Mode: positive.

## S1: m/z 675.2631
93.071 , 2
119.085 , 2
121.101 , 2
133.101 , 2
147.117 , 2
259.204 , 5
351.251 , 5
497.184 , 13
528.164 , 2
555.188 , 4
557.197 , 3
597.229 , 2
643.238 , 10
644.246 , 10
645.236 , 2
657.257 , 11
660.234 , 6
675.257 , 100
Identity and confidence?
Precursor loses CH4O to 643.238. Small ions: 147.117 C11H15+, 133.101 C10H13+, 121.101 C9H13+. No formula scored well. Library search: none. Retention time: 4.5 min.

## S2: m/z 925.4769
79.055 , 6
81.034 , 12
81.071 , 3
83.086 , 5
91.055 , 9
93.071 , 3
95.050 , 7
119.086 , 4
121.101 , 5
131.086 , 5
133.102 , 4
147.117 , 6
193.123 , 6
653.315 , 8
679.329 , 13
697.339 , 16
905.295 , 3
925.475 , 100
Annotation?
Small ions: 147.117 C11H15+, 133.102 C10H13+, 131.086 C10H11+, 121.101 C9H13+, 119.086 C9H11+, 95.050 C6H7O+, 83.086 C6H11+, 81.034 C5H5O+, 79.055 C6H7+. No formula scored well. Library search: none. Retention time: 4.5 min.

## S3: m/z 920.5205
81.034 , 41 <C5H5O+>
83.086 , 21 <C6H11+>
91.055 , 18 <C7H7+>
95.050 , 25 <C6H7O+>
147.117 , 16 <C11H15+>
157.101 , 21 <C12H13+>
175.111 , 23 <C12H15O+>
193.122 , 85 <C12H17O2+>
211.133 , 70 <C12H19O3+>
267.159 , 100 <C15H23O4+>
285.169 , 37 <C15H25O5+>
301.144 , 14 <C18H21O4+>
319.155 , 15 <C18H23O5+>
355.176 , 15 <C18H27O7+>
385.239 , 14 <C24H33O4+>
459.274 , 53 <C27H39O6+>
477.284 , 34
495.295 , 26 <C27H43O8+>
Best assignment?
Best ion formula, uncertain: C45H78NO18+. Retention time: 4.5 min.

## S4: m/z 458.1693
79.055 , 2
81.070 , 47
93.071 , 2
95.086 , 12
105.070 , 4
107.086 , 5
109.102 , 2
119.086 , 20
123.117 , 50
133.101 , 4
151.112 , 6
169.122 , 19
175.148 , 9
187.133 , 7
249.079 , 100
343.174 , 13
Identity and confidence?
Small ions: 169.122 C10H17O2+, 151.112 C10H15O+, 123.117 C9H15+, 119.086 C9H11+, 95.086 C7H11+, 81.070 C6H9+. No formula scored well. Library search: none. Retention time: 4.5 min.

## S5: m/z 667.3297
79.055 , 1 <C6H7+>
81.034 , 2 <C5H5O+>
85.029 , 2 <C4H5O2+>
91.039 , 1 <C3H7O3+>
91.055 , 1 <C7H7+>
93.070 , 1 <C7H9+>
97.029 , 2 <C5H5O2+>
101.024 , 1 <C4H5O3+>
107.086 , 1 <C8H11+>
119.086 , 1 <C9H11+>
127.039 , 1 <C6H7O3+>
135.117 , 3 <C10H15+>
193.123 , 2 <C12H17O2+>
221.115 , 1 <C11H18NaO3+>
243.084 , 2 <C9H16NaO6+>
439.194 , 12 <C20H32NaO9+>
469.204 , 15 <C21H34NaO10+>
667.329 , 100 <precursor>
Annotation?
Ion C32H52NaO13+, likely [M+Na]+ of C32H52O13; structure open. Retention time: 4.5 min.

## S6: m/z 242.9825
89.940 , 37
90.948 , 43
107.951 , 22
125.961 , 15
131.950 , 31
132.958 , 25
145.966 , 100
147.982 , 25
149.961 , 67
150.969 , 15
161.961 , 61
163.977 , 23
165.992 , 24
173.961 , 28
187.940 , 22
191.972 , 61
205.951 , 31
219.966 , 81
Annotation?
Likely inorganic or metal-containing ion. Retention time: 4.6 min.

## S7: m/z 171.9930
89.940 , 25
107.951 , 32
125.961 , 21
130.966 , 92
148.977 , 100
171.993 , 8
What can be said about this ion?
Likely inorganic or metal-containing ion. Retention time: 4.6 min.

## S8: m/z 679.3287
79.055 , 1 <C6H7+>
81.034 , 3 <C5H5O+>
85.029 , 2 <C4H5O2+>
91.055 , 2 <C7H7+>
95.050 , 1 <C6H7O+>
97.029 , 2 <C5H5O2+>
105.070 , 1 <C8H9+>
119.086 , 1 <C9H11+>
131.086 , 1 <C10H11+>
133.101 , 2 <C10H13+>
147.117 , 1 <C11H15+>
157.101 , 1 <C12H13+>
193.122 , 3 <C12H17O2+>
233.115 , 1 <C12H18NaO3+>
243.084 , 1 <C9H16NaO6+>
451.193 , 13 <C21H32NaO9+>
469.204 , 17 <C21H34NaO10+>
679.328 , 100 <precursor>
Identity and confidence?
Best ion formula, uncertain: C33H52NaO13+. Retention time: 4.6 min.

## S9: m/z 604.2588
81.070 , 44 <C6H9+>
91.055 , 9 <C7H7+>
93.070 , 31 <C7H9+>
95.086 , 61 <C7H11+>
105.070 , 49 <C8H9+>
107.086 , 66 <C8H11+>
109.102 , 58 <C8H13+>
119.086 , 43 <C9H11+>
121.102 , 22 <C9H13+>
123.117 , 17 <C9H15+>
133.101 , 34 <C10H13+>
135.117 , 36 <C10H15+>
147.117 , 63 <C11H15+>
161.132 , 28 <C12H17+>
163.148 , 23 <C12H19+>
175.024 , 6 <C6H7O6+>
175.148 , 18 <C13H19+>
203.179 , 100 <C15H23+>
Which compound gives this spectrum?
Ion C27H42NO14+, likely [M+NH4]+ of C27H38O14; structure open. Retention time: 4.6 min.

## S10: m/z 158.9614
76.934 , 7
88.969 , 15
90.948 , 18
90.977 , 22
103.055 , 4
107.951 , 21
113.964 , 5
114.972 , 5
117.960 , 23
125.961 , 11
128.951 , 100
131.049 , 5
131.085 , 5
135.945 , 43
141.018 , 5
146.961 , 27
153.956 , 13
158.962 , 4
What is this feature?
Likely inorganic or metal-containing ion. Retention time: 4.7 min.

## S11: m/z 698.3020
79.055 , 5 <C6H7+>
81.071 , 4 <C6H9+>
91.055 , 3
107.049 , 5 <C7H7O+>
107.086 , 58 <C8H11+>
125.060 , 3
135.081 , 43 <C9H11O+>
153.091 , 25 <C9H13O2+>
163.075 , 100 <C10H11O2+>
177.091 , 3
181.086 , 19 <C10H13O3+>
195.102 , 5 <C11H15O3+>
265.144 , 3
283.154 , 3
309.133 , 47 <C16H21O6+>
327.144 , 74 <C16H23O7+>
499.181 , 4
517.193 , 3
Identity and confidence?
Best ion formula, uncertain: C33H48NO15+. Retention time: 4.7 min.

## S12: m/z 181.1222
81.070 , 3 <C6H9+>
93.070 , 6 <C7H9+ (loss of C4H8O2)>
95.086 , 5 <C7H11+ (loss of C4H6O2)>
107.086 , 11 <C8H11+ (loss of C3H6O2)>
116.972 , 7
121.065 , 7 <C8H9O+ (loss of C3H8O)>
121.101 , 6 <C9H13+ (loss of C2H4O2)>
123.081 , 2 <C8H11O+ (loss of C3H6O)>
125.060 , 2 <C7H9O2+ (loss of C4H8)>
135.117 , 21 <C10H15+ (loss of CH2O2)>
139.075 , 3 <C8H11O2+ (loss of C3H6)>
139.988 , 4
140.068 , 2
145.101 , 5 <C11H13+ (loss of 2 H2O)>
149.060 , 4
153.127 , 1 <C10H17O+ (loss of CO)>
163.112 , 17 <C11H15O+ (loss of H2O)>
181.122 , 100 <precursor>
Which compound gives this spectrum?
[M+H]+ of C11H16O2, probably Dihydroactinidiolide, CC1(C)CCCC2(C)OC(=O)C=C12. Retention time: 4.7 min.
Possible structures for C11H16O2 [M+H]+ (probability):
  Dihydroactinidiolide, CC1(C)CCCC2(C)OC(=O)C=C12 (0.82)
  something else (0.18)

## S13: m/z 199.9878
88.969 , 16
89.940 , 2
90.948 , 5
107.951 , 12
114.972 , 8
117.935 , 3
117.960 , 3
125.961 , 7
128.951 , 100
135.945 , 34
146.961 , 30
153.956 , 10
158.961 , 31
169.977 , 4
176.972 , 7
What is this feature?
Likely inorganic or metal-containing ion. Retention time: 4.7 min.

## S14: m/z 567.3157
79.107 , 1
107.942 , 1
111.080 , 2 <C7H11O+>
175.878 , 1
233.116 , 2
251.126 , 4 <C12H20NaO4+>
259.099 , 2
283.152 , 25 <C13H24NaO5+>
307.150 , 2
339.178 , 11 <C16H28NaO6+>
433.763 , 2
477.247 , 2 <C24H38NaO8+ (loss of C4H10O2)>
529.646 , 2
549.268 , 3
567.315 , 100 <precursor>
Best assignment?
Ion C28H48NaO10+, likely [M+Na]+ of C28H48O10; structure open. A better scan would help confirm this. Retention time: 4.7 min.

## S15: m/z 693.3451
79.055 , 2 <C6H7+>
81.034 , 3 <C5H5O+>
81.071 , 1 <C6H9+>
85.029 , 2 <C4H5O2+>
91.039 , 1 <C3H7O3+>
91.055 , 2 <C7H7+>
93.070 , 2 <C7H9+>
95.050 , 2 <C6H7O+>
97.029 , 2 <C5H5O2+>
105.070 , 1 <C8H9+>
119.086 , 1 <C9H11+>
147.117 , 2 <C11H15+>
193.122 , 2 <C12H17O2+>
243.083 , 2 <C9H16NaO6+>
247.131 , 1 <C13H20NaO3+>
465.209 , 13 <C22H34NaO9+>
469.204 , 18 <C21H34NaO10+>
693.345 , 100 <precursor>
Identity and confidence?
Best ion formula, uncertain: C34H54NaO13+. Retention time: 4.7 min.

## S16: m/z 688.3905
79.055 , 32 <C6H7+>
81.034 , 37 <C5H5O+>
81.071 , 21 <C6H9+>
83.086 , 25 <C6H11+>
91.055 , 27 <C7H7+>
93.070 , 32 <C7H9+>
95.050 , 20 <C6H7O+>
105.070 , 24 <C8H9+>
147.117 , 47 <C11H15+>
171.117 , 27 <C13H15+>
193.123 , 44 <C12H17O2+>
207.138 , 26 <C13H19O2+>
211.133 , 47 <C12H19O3+>
267.159 , 44 <C15H23O4+>
281.175 , 64 <C16H25O4+>
285.169 , 28 <C15H25O5+>
473.289 , 100
491.300 , 62 <C28H43O7+>
Which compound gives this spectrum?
Ion C34H58NO13+, likely [M+NH4]+ of C34H54O13; structure open. Retention time: 4.8 min.

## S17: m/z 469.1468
197.021 , 20 <C10H6NaO3+>
198.029 , 12 <C10H7NaO3+•>
199.036 , 9 <C10H8NaO3+>
229.047 , 100 <C11H10NaO4+>
231.063 , 18 <C11H12NaO4+>
345.074 , 2
373.068 , 17
377.099 , 6
391.115 , 5 <C21H20NaO6+ (loss of C2H6O3)>
395.147 , 3
405.094 , 21
409.126 , 2
419.110 , 4
423.141 , 3
437.120 , 31 <C22H22NaO8+ (loss of CH4O)>
451.136 , 10 <C23H24NaO8+ (loss of H2O)>
469.147 , 6 <precursor>
Best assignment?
Best ion formula, uncertain: C23H26NaO9+. May be an in-source fragment. Retention time: 4.8 min.

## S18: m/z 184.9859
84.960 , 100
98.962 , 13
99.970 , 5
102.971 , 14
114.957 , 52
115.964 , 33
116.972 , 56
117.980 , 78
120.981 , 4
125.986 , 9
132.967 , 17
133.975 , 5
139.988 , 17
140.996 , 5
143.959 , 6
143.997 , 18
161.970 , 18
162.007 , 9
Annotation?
Likely inorganic or metal-containing ion. Retention time: 4.8 min.

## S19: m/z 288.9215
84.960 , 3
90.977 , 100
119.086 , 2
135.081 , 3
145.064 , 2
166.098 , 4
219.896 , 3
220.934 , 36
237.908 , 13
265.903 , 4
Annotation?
Likely inorganic or metal-containing ion. Retention time: 4.8 min.

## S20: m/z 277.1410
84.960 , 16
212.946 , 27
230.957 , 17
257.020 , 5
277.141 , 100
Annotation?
Ion formula C14H22NaO4+; adduct and structure open. This ion alone may not settle the call. Retention time: 4.9 min.

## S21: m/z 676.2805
81.070 , 38 <C6H9+>
85.029 , 14 <C4H5O2+>
93.070 , 28 <C7H9+>
95.086 , 58 <C7H11+>
105.019 , 10 <C3H5O4+>
105.070 , 38 <C8H9+>
107.086 , 54 <C8H11+>
109.102 , 51 <C8H13+>
113.024 , 12 <C5H5O3+>
119.086 , 34 <C9H11+>
121.101 , 18 <C9H13+>
133.101 , 24 <C10H13+>
135.117 , 11 <C10H15+>
141.019 , 16 <C6H5O4+>
147.117 , 59 <C11H15+>
161.132 , 20 <C12H17+>
203.179 , 100 <C15H23+>
403.051 , 18 <C15H15O13+>
What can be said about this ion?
Ion C30H46NO16+, likely [M+NH4]+ of C30H42O16; structure open. Retention time: 4.9 min.

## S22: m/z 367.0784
123.008 , 4
125.023 , 3 <C6H5O3+>
135.081 , 5 <C9H11O+>
163.075 , 4 <C10H11O2+>
189.017 , 4 <C8H6NaO4+>
243.067 , 3
299.123 , 4
307.058 , 7 <C16H12NaO5+ (loss of C2H4O2)>
323.091 , 6
339.084 , 60 <C17H16NaO6+ (loss of CO)>
367.079 , 100 <precursor>
What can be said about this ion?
Ion C18H16NaO7+, likely [M+Na]+ of C18H16O7; structure open. Retention time: 4.9 min.

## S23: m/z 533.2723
133.102 , 4 <C10H13+>
233.006 , 3 <C9H6NaO6+>
249.109 , 35 <C12H18NaO4+>
258.798 , 3
305.136 , 10 <C15H22NaO5+>
307.152 , 7 <C15H24NaO5+>
309.744 , 5
533.272 , 100 <precursor>
Which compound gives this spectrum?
Ion C27H42NaO9+, likely [M+Na]+ of C27H42O9; structure open. Retention time: 4.9 min.

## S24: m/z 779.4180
81.034 , 2 <C5H5O+>
81.071 , 2 <C6H9+>
83.086 , 1 <C6H11+>
85.029 , 2 <C4H5O2+>
91.040 , 2 <C3H7O3+>
91.055 , 3 <C7H7+>
93.070 , 2 <C7H9+>
95.050 , 1 <C6H7O+>
97.029 , 3 <C5H5O2+>
105.070 , 1 <C8H9+>
119.086 , 2 <C9H11+>
133.102 , 2 <C10H13+>
243.085 , 2 <C9H16NaO6+>
333.205 , 3 <C18H30NaO4+>
469.205 , 19 <C21H34NaO10+>
551.285 , 12
582.351 , 1
779.418 , 100 <precursor>
Identity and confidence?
Best ion formula, uncertain: C39H64NaO14+. Retention time: 5.0 min.

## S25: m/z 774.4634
81.034 , 62 <C5H5O+>
81.071 , 44 <C6H9+>
83.086 , 45 <C6H11+>
91.054 , 31 <C7H7+>
93.070 , 33 <C7H9+>
95.050 , 32 <C6H7O+>
105.070 , 31 <C8H9+>
107.086 , 31 <C8H11+>
119.086 , 32 <C9H11+>
133.101 , 31 <C10H13+>
147.117 , 36 <C11H15+>
193.122 , 100 <C12H17O2+>
211.133 , 95 <C12H19O3+>
267.160 , 49 <C15H23O4+>
275.200 , 49 <C18H27O2+>
285.169 , 85 <C15H25O5+>
479.299 , 54 <C27H43O7+>
559.365 , 37
What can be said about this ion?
Ion C39H68NO14+, likely [M+NH4]+ of C39H64O14; structure open. Retention time: 5.0 min.

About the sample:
Organism or sample type: Stachytarpheta cayennensis
Mass spectrometer: Q Exactive
Method: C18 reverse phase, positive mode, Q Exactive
Latitude and longitude as deposited: 21.62 N, 158.01 W
Extract: methanol-water (4:1)
Material: plant
Title: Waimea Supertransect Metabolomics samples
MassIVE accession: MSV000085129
